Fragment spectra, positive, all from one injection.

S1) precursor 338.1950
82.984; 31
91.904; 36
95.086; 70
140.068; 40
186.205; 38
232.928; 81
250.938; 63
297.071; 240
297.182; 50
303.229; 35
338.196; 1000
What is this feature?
The ion is C16H29NNaO5+. This ion alone may not settle the call. tR 4.3 min.

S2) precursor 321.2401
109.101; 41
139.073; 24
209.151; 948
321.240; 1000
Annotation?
C18H34NaO3+; most likely C18H34O3 as [M+Na]+. No structure assigned. tR 4.4 min.
Peaks:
- m/z 109.101 C8H13+
- m/z 209.151 C11H22NaO2+
- m/z 321.240 C18H34NaO3+ (precursor)

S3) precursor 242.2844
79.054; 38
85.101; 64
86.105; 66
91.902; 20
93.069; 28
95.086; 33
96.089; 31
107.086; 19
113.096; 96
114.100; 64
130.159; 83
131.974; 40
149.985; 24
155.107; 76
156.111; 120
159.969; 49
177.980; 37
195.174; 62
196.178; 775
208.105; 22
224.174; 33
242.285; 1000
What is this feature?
Tentative composition C16H36N+. tR 4.4 min.

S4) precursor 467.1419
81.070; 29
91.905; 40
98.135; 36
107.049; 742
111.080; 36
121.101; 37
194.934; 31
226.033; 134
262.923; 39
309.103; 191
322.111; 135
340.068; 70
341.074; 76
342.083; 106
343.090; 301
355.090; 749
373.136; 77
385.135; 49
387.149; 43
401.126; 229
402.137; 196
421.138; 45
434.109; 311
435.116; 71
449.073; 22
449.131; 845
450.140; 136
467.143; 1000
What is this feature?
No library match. No confident formula. Mass differences fit H2O to 449.131. Low-mass fragments fit 107.049 C7H7O+. tR 4.4 min.

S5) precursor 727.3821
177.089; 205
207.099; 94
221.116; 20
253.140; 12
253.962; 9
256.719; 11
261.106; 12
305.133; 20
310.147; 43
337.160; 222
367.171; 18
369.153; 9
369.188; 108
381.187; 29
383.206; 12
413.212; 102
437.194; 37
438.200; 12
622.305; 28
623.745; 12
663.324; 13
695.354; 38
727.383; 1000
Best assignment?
Tentative composition C27H52N12NaO10+. tR 4.4 min.
Peaks:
- m/z 253.140 C9H21N2O6+
- m/z 310.147 C8H20N7O6+
- m/z 727.383 C27H52N12NaO10+ (precursor)
Candidates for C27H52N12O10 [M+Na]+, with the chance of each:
- 0.46 COCN(COC)c1nc(N(COC)COC)nc(N(COC)CN(COC)c2nc(N(COC)COC)nc(N(COC)COC)n2)n1
- 0.54 none of these

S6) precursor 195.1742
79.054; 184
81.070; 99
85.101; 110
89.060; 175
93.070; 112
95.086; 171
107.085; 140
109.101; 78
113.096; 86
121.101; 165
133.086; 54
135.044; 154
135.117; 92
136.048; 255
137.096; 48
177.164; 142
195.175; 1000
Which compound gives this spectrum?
Tentative composition C13H23O+. tR 4.4 min.
Peaks:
- m/z 79.054 C6H7+
- m/z 81.070 C6H9+
- m/z 85.101 C6H13+
- m/z 93.070 C7H9+
- m/z 95.086 C7H11+
- m/z 107.085 C8H11+
- m/z 109.101 C8H13+
- m/z 113.096 C7H13O+
- m/z 121.101 C9H13+
- m/z 135.117 C10H15+
- m/z 137.096 C9H13O+
- m/z 177.164 C13H21+
- m/z 195.175 C13H23O+ (precursor)
Candidates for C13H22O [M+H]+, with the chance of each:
- 0.11 CCCCCCC(=O)C1CC=CCC1 (in silico)
- 0.89 none of these

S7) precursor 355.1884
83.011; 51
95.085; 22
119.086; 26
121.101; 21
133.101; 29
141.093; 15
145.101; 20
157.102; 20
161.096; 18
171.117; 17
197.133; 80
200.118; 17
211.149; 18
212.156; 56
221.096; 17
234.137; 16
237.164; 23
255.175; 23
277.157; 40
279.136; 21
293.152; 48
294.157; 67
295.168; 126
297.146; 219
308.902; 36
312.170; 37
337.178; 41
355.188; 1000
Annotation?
C20H28NaO4+; most likely C20H28O4 as [M+Na]+. No structure assigned. tR 4.5 min.
Peaks:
- m/z 83.011 C2H4NaO2+
- m/z 95.085 C7H11+
- m/z 119.086 C9H11+
- m/z 121.101 C9H13+
- m/z 133.101 C10H13+
- m/z 145.101 C11H13+
- m/z 157.102 C12H13+
- m/z 161.096 C11H13O+
- m/z 171.117 C13H15+
- m/z 197.133 C15H17+
- m/z 211.149 C16H19+
- m/z 212.156 C16H20+•
- m/z 237.164 C18H21+
- m/z 255.175 C18H23O+
- m/z 277.157 C18H22NaO+
- m/z 279.136 C17H20NaO2+
- m/z 293.152 C18H22NaO2+
- m/z 295.168 C18H24NaO2+
- m/z 297.146 C17H22NaO3+
- m/z 312.170 C18H25NaO3+•
- m/z 337.178 C20H26NaO3+
- m/z 355.188 C20H28NaO4+ (precursor)

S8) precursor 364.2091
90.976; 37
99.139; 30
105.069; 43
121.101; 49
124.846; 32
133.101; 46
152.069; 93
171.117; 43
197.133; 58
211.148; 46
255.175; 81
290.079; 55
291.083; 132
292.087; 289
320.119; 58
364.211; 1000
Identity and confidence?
The ion is C18H31NNaO5+. This ion alone may not settle the call. tR 4.5 min.

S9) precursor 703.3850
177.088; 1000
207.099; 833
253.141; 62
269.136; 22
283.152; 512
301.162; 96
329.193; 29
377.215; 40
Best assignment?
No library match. Formula candidates: C40H56NaO9+ 0.10. tR 4.5 min.

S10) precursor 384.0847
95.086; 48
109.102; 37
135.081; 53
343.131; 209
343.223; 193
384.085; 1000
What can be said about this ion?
Tentative composition C21H15NNaO5+. This ion alone may not settle the call. tR 4.5 min.

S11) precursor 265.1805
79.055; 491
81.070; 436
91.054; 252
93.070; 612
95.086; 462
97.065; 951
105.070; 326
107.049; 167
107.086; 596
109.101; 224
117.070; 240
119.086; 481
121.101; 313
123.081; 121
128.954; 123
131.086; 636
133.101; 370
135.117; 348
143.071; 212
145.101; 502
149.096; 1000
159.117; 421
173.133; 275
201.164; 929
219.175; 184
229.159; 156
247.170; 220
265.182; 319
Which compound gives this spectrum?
A weak lead: FA 16:4;O, C16H24O3, [M+H]+. tR 4.5 min.
Peaks:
- m/z 79.055 C6H7+
- m/z 81.070 C6H9+
- m/z 91.054 C7H7+
- m/z 93.070 C7H9+
- m/z 95.086 C7H11+
- m/z 97.065 C6H9O+
- m/z 105.070 C8H9+
- m/z 107.049 C7H7O+
- m/z 107.086 C8H11+
- m/z 109.101 C8H13+
- m/z 117.070 C9H9+
- m/z 119.086 C9H11+
- m/z 121.101 C9H13+
- m/z 123.081 C8H11O+
- m/z 131.086 C10H11+
- m/z 133.101 C10H13+
- m/z 135.117 C10H15+
- m/z 143.071 C7H11O3+
- m/z 145.101 C11H13+
- m/z 149.096 C10H13O+
- m/z 159.117 C12H15+
- m/z 173.133 C13H17+
- m/z 201.164 C15H21+
- m/z 219.175 C15H23O+
- m/z 229.159 C16H21O+
- m/z 247.170 C16H23O2+
- m/z 265.182 C16H25O3+ (precursor)

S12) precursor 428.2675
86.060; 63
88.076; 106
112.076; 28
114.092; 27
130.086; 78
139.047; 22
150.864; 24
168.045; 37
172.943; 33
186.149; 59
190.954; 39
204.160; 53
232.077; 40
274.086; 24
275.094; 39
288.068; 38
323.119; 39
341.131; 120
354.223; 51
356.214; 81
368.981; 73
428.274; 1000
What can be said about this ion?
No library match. No confident formula. Low-mass fragments fit 130.086 C6H12NO2+, 114.092 C6H12NO+, 112.076 C6H10NO+, 88.076 C4H10NO+, 86.060 C4H8NO+. tR 4.5 min.

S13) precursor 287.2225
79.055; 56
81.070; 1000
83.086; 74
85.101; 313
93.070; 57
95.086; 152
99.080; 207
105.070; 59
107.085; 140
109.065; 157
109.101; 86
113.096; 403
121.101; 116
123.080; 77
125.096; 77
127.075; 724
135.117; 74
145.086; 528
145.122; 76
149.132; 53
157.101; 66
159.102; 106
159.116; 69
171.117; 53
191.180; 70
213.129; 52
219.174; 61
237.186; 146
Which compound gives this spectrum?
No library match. Formula candidates: C16H31O4+ 0.85. Top candidate: [M+H]+ of C16H30O4. Assuming C16H31O4+: fragments: 237.186 C15H25O2+, 219.174 C15H23O+, 191.180 C14H23+, 171.117 C13H15+, 159.102 C8H15O3+, 157.101 C12H13+, 149.132 C11H17+, 145.122 C8H17O2+, 145.086 C7H13O3+, 135.117 C10H15+, 127.075 C7H11O2+, 125.096 C8H13O+, 123.080 C8H11O+, 121.101 C9H13+, 113.096 C7H13O+, 109.101 C8H13+, 109.065 C7H9O+, 107.085 C8H11+, 105.070 C8H9+, 99.080 C6H11O+, 95.086 C7H11+, 93.070 C7H9+, 85.101 C6H13+, 83.086 C6H11+, 81.070 C6H9+, 79.055 C6H7+. tR 4.6 min.

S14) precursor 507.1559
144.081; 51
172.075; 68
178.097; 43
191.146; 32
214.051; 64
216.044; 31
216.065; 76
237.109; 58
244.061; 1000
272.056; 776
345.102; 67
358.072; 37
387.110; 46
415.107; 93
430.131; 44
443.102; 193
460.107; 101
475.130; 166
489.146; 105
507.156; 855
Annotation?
Tentative composition C30H23N2O6+. tR 4.6 min.
Peaks:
- m/z 144.081 C10H10N+
- m/z 172.075 C11H10NO+
- m/z 214.051 C12H8NO3+
- m/z 244.061 C13H10NO4+
- m/z 272.056 C14H10NO5+
- m/z 345.102 C24H13N2O+
- m/z 415.107 C27H15N2O3+
- m/z 443.102 C28H15N2O4+
- m/z 460.107 C28H16N2O5+•
- m/z 475.130 C29H19N2O5+
- m/z 489.146 C30H21N2O5+
- m/z 507.156 C30H23N2O6+ (precursor)
Candidates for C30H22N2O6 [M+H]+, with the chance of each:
- 0.11 COC(=O)c1ccccc1Nc1cccc2c1C(=O)c1cccc(Nc3ccccc3C(=O)OC)c1C2=O
- 0.07 COC(=O)c1ccccc1Nc1ccc(Nc2ccccc2C(=O)OC)c2c1C(=O)c1ccccc1C2=O
- 0.82 none of these

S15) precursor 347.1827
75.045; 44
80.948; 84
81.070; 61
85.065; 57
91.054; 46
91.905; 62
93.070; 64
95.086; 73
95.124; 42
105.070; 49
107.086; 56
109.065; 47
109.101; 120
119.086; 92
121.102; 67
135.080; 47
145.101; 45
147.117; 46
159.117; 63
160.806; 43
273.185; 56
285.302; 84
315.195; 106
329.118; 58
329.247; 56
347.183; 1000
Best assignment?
Tentative composition C18H28NaO5+. This ion alone may not settle the call. tR 4.6 min.
Peaks:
- m/z 75.045 C3H7O2+
- m/z 81.070 C6H9+
- m/z 85.065 C5H9O+
- m/z 91.054 C7H7+
- m/z 93.070 C7H9+
- m/z 95.086 C7H11+
- m/z 105.070 C8H9+
- m/z 107.086 C8H11+
- m/z 109.065 C7H9O+
- m/z 109.101 C8H13+
- m/z 119.086 C9H11+
- m/z 121.102 C9H13+
- m/z 135.080 C9H11O+
- m/z 145.101 C11H13+
- m/z 147.117 C11H15+
- m/z 159.117 C12H15+
- m/z 273.185 C18H25O2+
- m/z 347.183 C18H28NaO5+ (precursor)

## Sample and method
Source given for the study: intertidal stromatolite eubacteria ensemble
MS platform: Q Exactive
Preparation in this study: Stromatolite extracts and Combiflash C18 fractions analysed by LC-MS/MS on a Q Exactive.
Setting: intertidal pool
Project: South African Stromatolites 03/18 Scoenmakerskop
